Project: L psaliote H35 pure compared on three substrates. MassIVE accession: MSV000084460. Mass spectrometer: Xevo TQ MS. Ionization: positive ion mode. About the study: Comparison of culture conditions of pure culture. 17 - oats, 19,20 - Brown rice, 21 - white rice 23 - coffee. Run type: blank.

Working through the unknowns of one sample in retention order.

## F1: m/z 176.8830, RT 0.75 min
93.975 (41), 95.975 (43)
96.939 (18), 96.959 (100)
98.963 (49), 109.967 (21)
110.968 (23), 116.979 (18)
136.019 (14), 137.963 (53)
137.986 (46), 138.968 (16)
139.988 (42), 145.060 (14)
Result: Likely inorganic or metal-containing ion. Estimated probability 0.65.

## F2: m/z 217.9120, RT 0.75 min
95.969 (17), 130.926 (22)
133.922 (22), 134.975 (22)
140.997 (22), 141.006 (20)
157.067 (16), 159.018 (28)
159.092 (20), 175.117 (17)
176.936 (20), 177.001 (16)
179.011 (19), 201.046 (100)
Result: No confident match or formula.

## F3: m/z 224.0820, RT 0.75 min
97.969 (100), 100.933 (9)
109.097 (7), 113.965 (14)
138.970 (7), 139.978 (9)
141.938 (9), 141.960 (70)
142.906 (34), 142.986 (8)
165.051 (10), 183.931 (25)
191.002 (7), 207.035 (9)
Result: Likely inorganic or metal-containing ion. Estimated probability 0.80.

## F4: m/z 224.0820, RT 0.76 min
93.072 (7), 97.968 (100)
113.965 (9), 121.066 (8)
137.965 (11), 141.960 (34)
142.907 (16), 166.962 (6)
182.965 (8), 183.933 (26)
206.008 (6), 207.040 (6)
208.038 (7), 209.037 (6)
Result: Likely inorganic or metal-containing ion. Estimated probability 0.80.

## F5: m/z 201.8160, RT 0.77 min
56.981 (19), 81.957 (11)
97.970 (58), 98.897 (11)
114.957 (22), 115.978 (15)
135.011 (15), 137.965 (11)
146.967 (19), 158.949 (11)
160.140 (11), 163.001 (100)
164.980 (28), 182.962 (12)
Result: Likely inorganic or metal-containing ion. Estimated probability 0.65.

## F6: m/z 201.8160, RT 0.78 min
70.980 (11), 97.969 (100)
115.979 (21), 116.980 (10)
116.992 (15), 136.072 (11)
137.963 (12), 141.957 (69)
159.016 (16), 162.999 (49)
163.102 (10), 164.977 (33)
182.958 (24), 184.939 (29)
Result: Likely inorganic or metal-containing ion. Estimated probability 0.65.

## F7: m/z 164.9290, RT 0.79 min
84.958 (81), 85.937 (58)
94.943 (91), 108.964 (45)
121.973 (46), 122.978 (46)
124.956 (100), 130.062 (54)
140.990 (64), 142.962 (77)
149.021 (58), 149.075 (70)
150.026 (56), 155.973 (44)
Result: Likely inorganic or metal-containing ion. Estimated probability 0.65.

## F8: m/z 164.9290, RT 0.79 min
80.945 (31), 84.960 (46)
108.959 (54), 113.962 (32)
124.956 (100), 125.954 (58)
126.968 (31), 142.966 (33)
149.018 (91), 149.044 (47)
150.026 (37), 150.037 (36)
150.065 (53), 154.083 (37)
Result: Likely inorganic or metal-containing ion. Estimated probability 0.65.
